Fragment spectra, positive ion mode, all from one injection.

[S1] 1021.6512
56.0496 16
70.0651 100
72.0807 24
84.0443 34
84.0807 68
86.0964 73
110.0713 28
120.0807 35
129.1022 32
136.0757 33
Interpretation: Small ions: 136.0757 C8H10NO+, 129.1022 C6H13N2O+, 120.0807 C8H10N+, 110.0713 C5H8N3+, 86.0964 C5H12N+, 84.0807 C5H10N+, 84.0443 C4H6NO+, 72.0807 C4H10N+, 70.0651 C4H8N+, 56.0496 C3H6N+. RT = 5.7 min

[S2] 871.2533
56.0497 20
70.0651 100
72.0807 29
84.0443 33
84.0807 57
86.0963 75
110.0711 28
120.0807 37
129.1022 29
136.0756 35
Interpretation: Small ions: 136.0756 C8H10NO+, 129.1022 C6H13N2O+, 120.0807 C8H10N+, 110.0711 C5H8N3+, 86.0963 C5H12N+, 84.0807 C5H10N+, 84.0443 C4H6NO+, 72.0807 C4H10N+, 70.0651 C4H8N+, 56.0497 C3H6N+. RT = 5.7 min

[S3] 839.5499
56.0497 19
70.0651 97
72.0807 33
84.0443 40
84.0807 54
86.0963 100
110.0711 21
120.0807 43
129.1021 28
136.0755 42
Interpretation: Small ions: 136.0755 C8H10NO+, 129.1021 C6H13N2O+, 120.0807 C8H10N+, 110.0711 C5H8N3+, 86.0963 C5H12N+, 84.0807 C5H10N+, 84.0443 C4H6NO+, 72.0807 C4H10N+, 70.0651 C4H8N+, 56.0497 C3H6N+. RT = 5.8 min

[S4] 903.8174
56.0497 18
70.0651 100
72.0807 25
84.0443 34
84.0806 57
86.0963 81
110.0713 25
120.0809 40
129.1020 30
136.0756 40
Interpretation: Small ions: 136.0756 C8H10NO+, 129.1020 C6H13N2O+, 120.0809 C8H10N+, 110.0713 C5H8N3+, 86.0963 C5H12N+, 84.0806 C5H10N+, 84.0443 C4H6NO+, 72.0807 C4H10N+, 70.0651 C4H8N+, 56.0497 C3H6N+. RT = 5.8 min

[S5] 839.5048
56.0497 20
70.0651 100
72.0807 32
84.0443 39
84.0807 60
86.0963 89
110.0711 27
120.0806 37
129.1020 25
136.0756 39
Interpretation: Small ions: 136.0756 C8H10NO+, 129.1020 C6H13N2O+, 120.0806 C8H10N+, 110.0711 C5H8N3+, 86.0963 C5H12N+, 84.0807 C5H10N+, 84.0443 C4H6NO+, 72.0807 C4H10N+, 70.0651 C4H8N+, 56.0497 C3H6N+. RT = 5.8 min

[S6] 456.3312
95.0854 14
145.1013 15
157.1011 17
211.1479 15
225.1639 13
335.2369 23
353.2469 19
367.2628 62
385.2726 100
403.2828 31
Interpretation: Best ion formula, uncertain: C25H46NO6+. Confidence 0.77. RT = 5.8 min.
Annotated peaks: 403.2828 = C25H39O4+ (2 H2O + NH3 lost); 385.2726 = C25H37O3+ (H9NO3 lost); 367.2628 = C25H35O2+ (H11NO4 lost); 353.2469 = C24H33O2+; 225.1639 = C17H21+; 211.1479 = C16H19+; 157.1011 = C12H13+; 145.1013 = C11H13+; 95.0854 = C7H11+
Possible structures for C25H42O6 [M+NH4]+ (probability): COC(=O)CCC(C)C1CCC2C3C(O)CC4CC(O)(O)CCC4(C)C3CC(O)C12C: 0.08; COC1(O)CCC2(C)C(CC(O)C3C2CC(O)C2(C)C(C(C)CCC(=O)O)CCC32)C1: 0.06; COC(=O)CCC(C)C1CCC2C3C(O)C(O)C4CC(O)CCC4(C)C3CC(O)C12C: 0.05; COC(=O)CCC(C)C1CC(O)C2C3C(O)CC4CC(O)CCC4(C)C3CC(O)C12C: 0.05; COC(=O)CCC(C)C1CCC2C3C(O)CC4C(O)C(O)CCC4(C)C3CC(O)C12C: 0.05; not listed: 0.71

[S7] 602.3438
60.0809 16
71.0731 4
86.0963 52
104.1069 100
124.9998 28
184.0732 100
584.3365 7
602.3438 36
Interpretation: Likely the lipid PC 22:4;O (C30H52NO9P, [M+H]+). Confidence 0.76. RT = 5.8 min.
Annotated peaks: 602.3438 = precursor; 584.3365 = C30H51NO8P+ (H2O lost); 184.0732 = C5H15NO4P+; 124.9998 = C2H6O4P+; 104.1069 = C5H14NO+; 86.0963 = C5H12N+; 60.0809 = C3H10N+

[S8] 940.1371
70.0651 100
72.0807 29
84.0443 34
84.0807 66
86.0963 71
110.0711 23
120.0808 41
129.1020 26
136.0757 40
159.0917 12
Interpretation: Small ions: 159.0917 C10H11N2+, 136.0757 C8H10NO+, 129.1020 C6H13N2O+, 120.0808 C8H10N+, 110.0711 C5H8N3+, 86.0963 C5H12N+, 84.0807 C5H10N+, 84.0443 C4H6NO+, 72.0807 C4H10N+, 70.0651 C4H8N+. RT = 5.9 min

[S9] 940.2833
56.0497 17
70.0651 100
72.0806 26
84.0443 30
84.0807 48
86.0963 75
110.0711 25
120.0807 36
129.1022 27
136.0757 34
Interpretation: Small ions: 136.0757 C8H10NO+, 129.1022 C6H13N2O+, 120.0807 C8H10N+, 110.0711 C5H8N3+, 86.0963 C5H12N+, 84.0807 C5H10N+, 84.0443 C4H6NO+, 72.0806 C4H10N+, 70.0651 C4H8N+, 56.0497 C3H6N+. RT = 5.9 min

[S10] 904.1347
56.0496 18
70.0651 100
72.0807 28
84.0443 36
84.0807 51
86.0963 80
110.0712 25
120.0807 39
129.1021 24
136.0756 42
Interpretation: Small ions: 136.0756 C8H10NO+, 129.1021 C6H13N2O+, 120.0807 C8H10N+, 110.0712 C5H8N3+, 86.0963 C5H12N+, 84.0807 C5H10N+, 84.0443 C4H6NO+, 72.0807 C4H10N+, 70.0651 C4H8N+, 56.0496 C3H6N+. RT = 5.9 min

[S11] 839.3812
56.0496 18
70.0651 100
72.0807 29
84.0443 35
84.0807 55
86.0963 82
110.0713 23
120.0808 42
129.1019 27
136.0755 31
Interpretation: Small ions: 136.0755 C8H10NO+, 129.1019 C6H13N2O+, 120.0808 C8H10N+, 110.0713 C5H8N3+, 86.0963 C5H12N+, 84.0807 C5H10N+, 84.0443 C4H6NO+, 72.0807 C4H10N+, 70.0651 C4H8N+, 56.0496 C3H6N+. RT = 6.0 min

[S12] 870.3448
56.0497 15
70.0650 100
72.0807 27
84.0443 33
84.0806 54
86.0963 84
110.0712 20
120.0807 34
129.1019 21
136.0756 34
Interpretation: Small ions: 136.0756 C8H10NO+, 129.1019 C6H13N2O+, 120.0807 C8H10N+, 110.0712 C5H8N3+, 86.0963 C5H12N+, 84.0806 C5H10N+, 84.0443 C4H6NO+, 72.0807 C4H10N+, 70.0650 C4H8N+, 56.0497 C3H6N+. RT = 6.0 min

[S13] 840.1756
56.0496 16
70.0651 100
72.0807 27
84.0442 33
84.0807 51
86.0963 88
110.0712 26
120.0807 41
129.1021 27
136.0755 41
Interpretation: Small ions: 136.0755 C8H10NO+, 129.1021 C6H13N2O+, 120.0807 C8H10N+, 110.0712 C5H8N3+, 86.0963 C5H12N+, 84.0807 C5H10N+, 84.0442 C4H6NO+, 72.0807 C4H10N+, 70.0651 C4H8N+, 56.0496 C3H6N+. RT = 6.0 min

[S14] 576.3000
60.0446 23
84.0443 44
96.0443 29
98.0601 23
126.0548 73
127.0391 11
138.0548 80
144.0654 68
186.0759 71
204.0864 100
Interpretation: Best ion formula, uncertain: C27H46NO12+. Confidence 0.75. RT = 6.1 min.
Annotated peaks: 204.0864 = C8H14NO5+; 186.0759 = C8H12NO4+; 144.0654 = C6H10NO3+; 138.0548 = C7H8NO2+; 127.0391 = C6H7O3+; 126.0548 = C6H8NO2+; 98.0601 = C5H8NO+; 96.0443 = C5H6NO+; 84.0443 = C4H6NO+; 60.0446 = C2H6NO+

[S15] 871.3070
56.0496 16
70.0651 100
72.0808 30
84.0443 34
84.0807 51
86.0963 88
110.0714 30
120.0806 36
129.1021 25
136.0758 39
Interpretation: Small ions: 136.0758 C8H10NO+, 129.1021 C6H13N2O+, 120.0806 C8H10N+, 110.0714 C5H8N3+, 86.0963 C5H12N+, 84.0807 C5H10N+, 84.0443 C4H6NO+, 72.0808 C4H10N+, 70.0651 C4H8N+, 56.0496 C3H6N+. RT = 6.1 min

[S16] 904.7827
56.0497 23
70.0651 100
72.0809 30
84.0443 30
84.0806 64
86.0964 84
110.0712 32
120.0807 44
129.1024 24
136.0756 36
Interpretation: Small ions: 136.0756 C8H10NO+, 129.1024 C6H13N2O+, 120.0807 C8H10N+, 110.0712 C5H8N3+, 86.0964 C5H12N+, 84.0806 C5H10N+, 84.0443 C4H6NO+, 72.0809 C4H10N+, 70.0651 C4H8N+, 56.0497 C3H6N+. RT = 6.1 min

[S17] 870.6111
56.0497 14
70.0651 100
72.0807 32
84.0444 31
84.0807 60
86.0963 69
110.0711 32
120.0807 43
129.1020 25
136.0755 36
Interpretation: Small ions: 136.0755 C8H10NO+, 129.1020 C6H13N2O+, 120.0807 C8H10N+, 110.0711 C5H8N3+, 86.0963 C5H12N+, 84.0807 C5H10N+, 84.0444 C4H6NO+, 72.0807 C4H10N+, 70.0651 C4H8N+, 56.0497 C3H6N+. RT = 6.2 min

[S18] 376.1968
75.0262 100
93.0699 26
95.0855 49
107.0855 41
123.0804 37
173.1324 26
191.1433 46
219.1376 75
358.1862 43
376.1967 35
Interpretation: Mass differences fit H2O to 358.1862. Small ions: 173.1324 C13H17+, 123.0804 C8H11O+, 107.0855 C8H11+, 95.0855 C7H11+, 93.0699 C7H9+. Candidate ion formulas, none certain: C18H34NO3S2+ 0.16. RT = 6.4 min

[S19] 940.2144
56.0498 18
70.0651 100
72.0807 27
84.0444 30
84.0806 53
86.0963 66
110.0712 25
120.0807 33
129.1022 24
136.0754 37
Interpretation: Small ions: 136.0754 C8H10NO+, 129.1022 C6H13N2O+, 120.0807 C8H10N+, 110.0712 C5H8N3+, 86.0963 C5H12N+, 84.0806 C5H10N+, 84.0444 C4H6NO+, 72.0807 C4H10N+, 70.0651 C4H8N+, 56.0498 C3H6N+. RT = 6.4 min

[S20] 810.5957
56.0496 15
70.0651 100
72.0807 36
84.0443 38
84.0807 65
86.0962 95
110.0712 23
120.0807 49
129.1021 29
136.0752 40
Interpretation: Small ions: 129.1021 C6H13N2O+, 120.0807 C8H10N+, 110.0712 C5H8N3+, 86.0962 C5H12N+, 84.0807 C5H10N+, 84.0443 C4H6NO+, 72.0807 C4H10N+, 70.0651 C4H8N+, 56.0496 C3H6N+. RT = 6.4 min

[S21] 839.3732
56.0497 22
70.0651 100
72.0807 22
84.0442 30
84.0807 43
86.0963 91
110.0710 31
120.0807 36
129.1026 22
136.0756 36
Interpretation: Small ions: 136.0756 C8H10NO+, 129.1026 C6H13N2O+, 120.0807 C8H10N+, 110.0710 C5H8N3+, 86.0963 C5H12N+, 84.0807 C5H10N+, 84.0442 C4H6NO+, 72.0807 C4H10N+, 70.0651 C4H8N+, 56.0497 C3H6N+. RT = 6.5 min

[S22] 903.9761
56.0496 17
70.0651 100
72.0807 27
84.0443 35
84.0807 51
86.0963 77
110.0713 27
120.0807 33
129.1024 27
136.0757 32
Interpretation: Small ions: 136.0757 C8H10NO+, 129.1024 C6H13N2O+, 120.0807 C8H10N+, 110.0713 C5H8N3+, 86.0963 C5H12N+, 84.0807 C5H10N+, 84.0443 C4H6NO+, 72.0807 C4H10N+, 70.0651 C4H8N+, 56.0496 C3H6N+. RT = 6.7 min

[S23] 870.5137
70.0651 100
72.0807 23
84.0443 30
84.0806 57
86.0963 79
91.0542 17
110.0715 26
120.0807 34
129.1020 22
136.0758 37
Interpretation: Small ions: 136.0758 C8H10NO+, 129.1020 C6H13N2O+, 120.0807 C8H10N+, 91.0542 C7H7+, 86.0963 C5H12N+, 84.0806 C5H10N+, 84.0443 C4H6NO+, 72.0807 C4H10N+, 70.0651 C4H8N+. RT = 6.7 min

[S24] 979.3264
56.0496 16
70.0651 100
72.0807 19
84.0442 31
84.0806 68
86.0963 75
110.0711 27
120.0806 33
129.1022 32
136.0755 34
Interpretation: Small ions: 136.0755 C8H10NO+, 129.1022 C6H13N2O+, 120.0806 C8H10N+, 110.0711 C5H8N3+, 86.0963 C5H12N+, 84.0806 C5H10N+, 84.0442 C4H6NO+, 72.0807 C4H10N+, 70.0651 C4H8N+, 56.0496 C3H6N+. RT = 6.7 min

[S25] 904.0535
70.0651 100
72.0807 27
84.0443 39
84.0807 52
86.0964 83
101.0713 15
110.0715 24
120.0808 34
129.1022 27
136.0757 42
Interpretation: Small ions: 136.0757 C8H10NO+, 129.1022 C6H13N2O+, 120.0808 C8H10N+, 101.0713 C4H9N2O+, 86.0964 C5H12N+, 84.0807 C5H10N+, 84.0443 C4H6NO+, 72.0807 C4H10N+, 70.0651 C4H8N+. RT = 6.7 min

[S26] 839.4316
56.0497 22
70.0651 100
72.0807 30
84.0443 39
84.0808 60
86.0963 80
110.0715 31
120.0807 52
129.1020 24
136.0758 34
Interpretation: Small ions: 136.0758 C8H10NO+, 129.1020 C6H13N2O+, 120.0807 C8H10N+, 86.0963 C5H12N+, 84.0808 C5H10N+, 84.0443 C4H6NO+, 72.0807 C4H10N+, 70.0651 C4H8N+, 56.0497 C3H6N+. RT = 6.7 min

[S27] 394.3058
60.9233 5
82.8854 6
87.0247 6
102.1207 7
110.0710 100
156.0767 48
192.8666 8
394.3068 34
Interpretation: Likely C16:0 N-Acyl Histidine, CCCCCCCCCCCCCCCC(=O)NC(Cc1cnc[nH]1)C(=O)O or a close isomer (C22H39N3O3, [M+H]+). Likely class: Carboxylic acids and derivatives. Confidence 0.79. RT = 6.8 min.
Annotated peaks: 394.3068 = precursor; 156.0767 = C6H10N3O2+; 110.0710 = C5H8N3+
Possible structures for C22H39N3O3 [M+H]+ (probability): C16:0 N-Acyl Histidine, CCCCCCCCCCCCCCCC(=O)NC(Cc1cnc[nH]1)C(=O)O: 0.24; not listed: 0.76

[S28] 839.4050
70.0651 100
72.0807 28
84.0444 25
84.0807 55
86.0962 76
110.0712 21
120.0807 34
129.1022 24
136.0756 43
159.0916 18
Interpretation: Small ions: 159.0916 C10H11N2+, 136.0756 C8H10NO+, 129.1022 C6H13N2O+, 120.0807 C8H10N+, 110.0712 C5H8N3+, 86.0962 C5H12N+, 84.0807 C5H10N+, 84.0444 C4H6NO+, 72.0807 C4H10N+, 70.0651 C4H8N+. RT = 6.9 min

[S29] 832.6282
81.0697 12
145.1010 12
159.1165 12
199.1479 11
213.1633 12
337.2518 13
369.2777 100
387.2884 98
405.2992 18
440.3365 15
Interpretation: Small ions: 159.1165 C12H15+, 145.1010 C11H13+, 81.0697 C6H9+. RT = 6.9 min

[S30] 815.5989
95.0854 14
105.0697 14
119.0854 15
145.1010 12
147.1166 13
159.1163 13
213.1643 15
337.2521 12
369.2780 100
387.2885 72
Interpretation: Small ions: 159.1163 C12H15+, 147.1166 C11H15+, 145.1010 C11H13+, 119.0854 C9H11+, 105.0697 C8H9+, 95.0854 C7H11+. RT = 6.9 min

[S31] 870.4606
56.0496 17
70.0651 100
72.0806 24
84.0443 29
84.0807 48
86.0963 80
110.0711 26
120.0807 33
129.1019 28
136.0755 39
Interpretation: Small ions: 136.0755 C8H10NO+, 129.1019 C6H13N2O+, 120.0807 C8H10N+, 110.0711 C5H8N3+, 86.0963 C5H12N+, 84.0807 C5H10N+, 84.0443 C4H6NO+, 72.0806 C4H10N+, 70.0651 C4H8N+, 56.0496 C3H6N+. RT = 7.0 min

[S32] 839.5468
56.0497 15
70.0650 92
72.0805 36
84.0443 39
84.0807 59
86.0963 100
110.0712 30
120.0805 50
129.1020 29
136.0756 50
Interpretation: Small ions: 136.0756 C8H10NO+, 129.1020 C6H13N2O+, 120.0805 C8H10N+, 110.0712 C5H8N3+, 86.0963 C5H12N+, 84.0807 C5H10N+, 84.0443 C4H6NO+, 72.0805 C4H10N+, 70.0650 C4H8N+, 56.0497 C3H6N+. RT = 7.1 min

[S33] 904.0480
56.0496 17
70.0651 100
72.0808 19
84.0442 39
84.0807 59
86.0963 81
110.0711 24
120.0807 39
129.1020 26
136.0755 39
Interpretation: Small ions: 136.0755 C8H10NO+, 129.1020 C6H13N2O+, 120.0807 C8H10N+, 110.0711 C5H8N3+, 86.0963 C5H12N+, 84.0807 C5H10N+, 84.0442 C4H6NO+, 72.0808 C4H10N+, 70.0651 C4H8N+, 56.0496 C3H6N+. RT = 7.1 min

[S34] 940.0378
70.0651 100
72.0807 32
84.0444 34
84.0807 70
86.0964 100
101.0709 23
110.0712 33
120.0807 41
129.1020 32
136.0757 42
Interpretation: Small ions: 136.0757 C8H10NO+, 129.1020 C6H13N2O+, 120.0807 C8H10N+, 110.0712 C5H8N3+, 101.0709 C4H9N2O+, 86.0964 C5H12N+, 84.0807 C5H10N+, 84.0444 C4H6NO+, 72.0807 C4H10N+, 70.0651 C4H8N+. RT = 7.1 min

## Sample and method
Source: Mus musculus
MS platform: Q Exactive
Preparation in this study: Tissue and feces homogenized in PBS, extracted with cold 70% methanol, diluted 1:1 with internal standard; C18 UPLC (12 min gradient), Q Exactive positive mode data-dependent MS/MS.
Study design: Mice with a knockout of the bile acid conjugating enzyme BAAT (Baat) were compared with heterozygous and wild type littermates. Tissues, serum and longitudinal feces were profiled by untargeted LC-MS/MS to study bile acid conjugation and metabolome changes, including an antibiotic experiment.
Extract: 70% methanol
Material: liver
Genotype: Baat knockout
Data set: BAAT knockout mouse metabolome
Accession: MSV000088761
